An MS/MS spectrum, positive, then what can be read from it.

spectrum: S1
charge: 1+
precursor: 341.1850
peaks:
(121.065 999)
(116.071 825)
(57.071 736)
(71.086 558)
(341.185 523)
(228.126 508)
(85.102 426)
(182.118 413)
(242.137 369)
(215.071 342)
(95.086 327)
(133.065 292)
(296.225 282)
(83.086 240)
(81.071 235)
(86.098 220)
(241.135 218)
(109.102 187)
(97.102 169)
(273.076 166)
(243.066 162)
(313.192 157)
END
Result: Neutral losses: CO to 313.192. Fragments with one fitting formula: 121.065 C8H9O+, 116.071 C5H10NO2+, 109.102 C8H13+, 97.102 C7H13+, 95.086 C7H11+, 85.102 C6H13+, 83.086 C6H11+, 81.071 C6H9+, 71.086 C5H11+, 57.071 C4H9+. Ranked ion formulas (unconfirmed): C20H25N2O3+, score 0.23. Observed at 741 s.

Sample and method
Source given for the study: cereal vinegar sediment (food)
Acquired on: Q Exactive HF-X
Method: positive mode, HSS T3, Q Exactive HF-X
Material: cereal vinegar sediment
Extract: 80% methanol
Title: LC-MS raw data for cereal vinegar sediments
Keywords: cereal vinegar sediment, LC-MS
MassIVE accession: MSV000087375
